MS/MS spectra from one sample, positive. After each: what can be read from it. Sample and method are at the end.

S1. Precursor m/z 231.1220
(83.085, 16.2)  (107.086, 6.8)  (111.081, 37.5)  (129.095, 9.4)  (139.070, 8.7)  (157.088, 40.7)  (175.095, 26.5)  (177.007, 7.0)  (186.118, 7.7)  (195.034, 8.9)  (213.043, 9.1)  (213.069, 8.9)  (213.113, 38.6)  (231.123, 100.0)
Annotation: Composition C11H19O5+; not identified further. Retention time: 2.5 min.

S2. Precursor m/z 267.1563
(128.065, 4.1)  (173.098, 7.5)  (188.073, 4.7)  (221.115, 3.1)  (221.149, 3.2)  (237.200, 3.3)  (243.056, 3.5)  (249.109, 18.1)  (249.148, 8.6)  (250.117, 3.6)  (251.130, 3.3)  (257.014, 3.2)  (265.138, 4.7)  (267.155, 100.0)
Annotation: Neutral losses: CH2O2 to 221.149, C2H6O to 221.115. Retention time: 2.6 min.

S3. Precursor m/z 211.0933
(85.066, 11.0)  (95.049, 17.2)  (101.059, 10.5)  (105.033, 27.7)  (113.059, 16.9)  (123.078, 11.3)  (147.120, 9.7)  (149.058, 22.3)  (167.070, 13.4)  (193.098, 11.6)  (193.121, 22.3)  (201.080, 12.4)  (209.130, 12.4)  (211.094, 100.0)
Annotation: Best ion formula, uncertain: C9H16NaO4+. This scan alone may not settle the call. Retention time: 2.5 min.

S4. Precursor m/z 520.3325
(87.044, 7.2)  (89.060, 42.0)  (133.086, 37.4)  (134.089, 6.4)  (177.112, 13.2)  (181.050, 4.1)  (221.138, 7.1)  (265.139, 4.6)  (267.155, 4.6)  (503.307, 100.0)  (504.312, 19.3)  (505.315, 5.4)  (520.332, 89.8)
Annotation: Likely undecaethylene glycol, OCCOCCOCCOCCOCCOCCOCCOCCOCCOCCOCCO (C22H46O12, [M+NH4]+). Class: Organooxygen compounds. Retention time: 2.7 min.
Peak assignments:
  87.044: C4H7O2+
  89.060: C4H9O2+
  133.086: C6H13O3+
  177.112: C8H17O4+
  221.138: C10H21O5+
  503.307: C22H47O12+ (loss of NH3)
  520.332: C22H50NO12+ (precursor)
Ranked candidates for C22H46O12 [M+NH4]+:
  undecaethylene glycol, OCCOCCOCCOCCOCCOCCOCCOCCOCCOCCOCCO, p=0.83
  other, p=0.17

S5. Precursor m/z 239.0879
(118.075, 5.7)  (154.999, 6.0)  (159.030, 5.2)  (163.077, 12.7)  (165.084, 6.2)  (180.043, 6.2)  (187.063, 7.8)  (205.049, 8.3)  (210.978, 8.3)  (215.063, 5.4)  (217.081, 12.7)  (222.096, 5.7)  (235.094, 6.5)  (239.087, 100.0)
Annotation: Best ion formula, uncertain: C10H16NaO5+. Another ion of the same compound would help confirm this. Retention time: 2.6 min.

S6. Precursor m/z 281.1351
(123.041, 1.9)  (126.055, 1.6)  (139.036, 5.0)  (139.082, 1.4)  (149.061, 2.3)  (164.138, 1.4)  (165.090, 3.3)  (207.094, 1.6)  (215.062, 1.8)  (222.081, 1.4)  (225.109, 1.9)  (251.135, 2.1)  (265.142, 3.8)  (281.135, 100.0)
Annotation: Fragments with one fitting formula: 164.138 C6H18N3O2+. Retention time: 2.6 min.

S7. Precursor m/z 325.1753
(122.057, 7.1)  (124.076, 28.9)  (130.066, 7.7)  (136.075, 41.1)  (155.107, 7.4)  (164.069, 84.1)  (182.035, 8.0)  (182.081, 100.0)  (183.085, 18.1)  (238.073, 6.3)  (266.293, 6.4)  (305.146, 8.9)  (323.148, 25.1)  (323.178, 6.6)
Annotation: C16H25N2O5+; most likely C16H24N2O5 as [M+H]+. No structure assigned. Retention time: 2.6 min.
Peak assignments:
  124.076: C7H10NO+
  136.075: C8H10NO+ (loss of C8H15NO4)
  155.107: C9H15O2+ (loss of C7H10N2O3)
  164.069: C9H10NO2+ (loss of C7H15NO3)
  182.081: C9H12NO3+ (loss of C7H13NO2)

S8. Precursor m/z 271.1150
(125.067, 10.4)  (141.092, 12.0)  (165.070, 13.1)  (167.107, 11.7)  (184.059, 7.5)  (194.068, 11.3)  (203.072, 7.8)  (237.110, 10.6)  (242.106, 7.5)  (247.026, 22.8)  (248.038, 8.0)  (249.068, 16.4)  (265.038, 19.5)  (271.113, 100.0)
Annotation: No annotation. Retention time: 2.5 min.

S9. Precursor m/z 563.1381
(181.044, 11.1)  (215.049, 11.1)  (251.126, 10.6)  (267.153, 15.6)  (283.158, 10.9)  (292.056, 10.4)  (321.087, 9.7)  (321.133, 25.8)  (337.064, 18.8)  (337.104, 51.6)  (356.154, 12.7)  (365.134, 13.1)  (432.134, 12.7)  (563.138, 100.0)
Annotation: Best ion formula, uncertain: C24H28NaO14+. This scan alone may not settle the call. Retention time: 2.6 min.

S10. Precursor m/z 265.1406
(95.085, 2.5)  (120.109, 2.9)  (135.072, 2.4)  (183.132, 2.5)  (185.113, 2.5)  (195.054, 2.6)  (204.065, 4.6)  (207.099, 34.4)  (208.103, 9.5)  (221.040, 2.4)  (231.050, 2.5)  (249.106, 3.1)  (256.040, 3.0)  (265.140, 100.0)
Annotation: Best ion formula, uncertain: C13H22NaO4+. Retention time: 2.5 min.
Peak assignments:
  95.085: C7H11+ (loss of C6H11NaO4)
  207.099: C10H16NaO3+ (loss of C3H6O)
  265.140: C13H22NaO4+ (precursor)

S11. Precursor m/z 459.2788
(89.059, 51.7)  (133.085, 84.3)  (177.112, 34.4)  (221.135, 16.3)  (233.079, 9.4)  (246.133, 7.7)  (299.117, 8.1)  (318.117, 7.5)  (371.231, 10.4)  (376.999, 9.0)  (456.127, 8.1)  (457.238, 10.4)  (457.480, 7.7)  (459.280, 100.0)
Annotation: Likely decaethylene glycol, OCCOCCOCCOCCOCCOCCOCCOCCOCCOCCO (C20H42O11, [M+H]+). Class: Organooxygen compounds. Retention time: 2.6 min.
Peak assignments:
  89.059: C4H9O2+
  133.085: C6H13O3+
  177.112: C8H17O4+
  459.280: C20H43O11+ (precursor)
Ranked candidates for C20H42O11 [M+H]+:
  decaethylene glycol, OCCOCCOCCOCCOCCOCCOCCOCCOCCOCCO, p=0.82
  other, p=0.18

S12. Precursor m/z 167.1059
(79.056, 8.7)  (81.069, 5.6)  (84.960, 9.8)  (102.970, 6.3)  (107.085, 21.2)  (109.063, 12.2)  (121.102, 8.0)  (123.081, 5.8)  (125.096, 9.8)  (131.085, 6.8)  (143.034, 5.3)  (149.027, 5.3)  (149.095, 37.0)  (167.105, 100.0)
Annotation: C10H15O2+; most likely C10H14O2 as [M+H]+. No structure assigned. This scan alone may not settle the call. Retention time: 2.5 min.
Peak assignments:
  81.069: C6H9+ (loss of C4H6O2)
  107.085: C8H11+ (loss of C2H4O2)
  123.081: C8H11O+ (loss of C2H4O)
  125.096: C8H13O+ (loss of C2H2O)
  131.085: C10H11+ (loss of 2 H2O)
  149.095: C10H13O+ (loss of H2O)
  167.105: C10H15O2+ (precursor)
Ranked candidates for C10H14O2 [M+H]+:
  Camphorquinone, CC12CCC(C(=O)C1=O)C2(C)C, p=0.30
  4-acetyl-3,4-dimethylcyclohex-2-en-1-one, CC(=O)C1(C)CCC(=O)C=C1C, p=0.07
  1,2,6-trimethylcyclohexa-2,5-diene-1-carboxylic acid, CC1=CCC=C(C)C1(C)C(=O)O, p=0.07
  other, p=0.56

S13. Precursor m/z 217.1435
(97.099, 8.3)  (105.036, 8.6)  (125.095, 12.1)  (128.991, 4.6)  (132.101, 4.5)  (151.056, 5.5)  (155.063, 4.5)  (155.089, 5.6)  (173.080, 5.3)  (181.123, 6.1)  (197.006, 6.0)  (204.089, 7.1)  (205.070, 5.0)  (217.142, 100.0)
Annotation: Best ion formula, uncertain: C11H21O4+. Retention time: 2.5 min.

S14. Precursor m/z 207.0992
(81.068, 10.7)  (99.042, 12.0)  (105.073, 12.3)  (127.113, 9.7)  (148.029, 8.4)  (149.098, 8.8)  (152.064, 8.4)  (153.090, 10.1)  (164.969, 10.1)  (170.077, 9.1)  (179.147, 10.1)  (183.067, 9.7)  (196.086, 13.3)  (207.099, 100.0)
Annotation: Best ion formula, uncertain: C10H16NaO3+. Another ion of the same compound would help confirm this. Retention time: 2.5 min.

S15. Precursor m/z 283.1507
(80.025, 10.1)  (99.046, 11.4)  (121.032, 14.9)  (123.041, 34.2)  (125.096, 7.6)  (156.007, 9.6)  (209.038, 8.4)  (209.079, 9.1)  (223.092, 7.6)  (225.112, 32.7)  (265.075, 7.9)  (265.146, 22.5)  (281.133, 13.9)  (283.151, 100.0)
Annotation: No confident match or formula. Retention time: 2.7 min.

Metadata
Sample origin: Homo sapiens
MS platform: maXis
Study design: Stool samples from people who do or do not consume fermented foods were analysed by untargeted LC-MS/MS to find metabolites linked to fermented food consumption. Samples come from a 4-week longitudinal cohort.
Material: feces
Study: Danone fermentation study
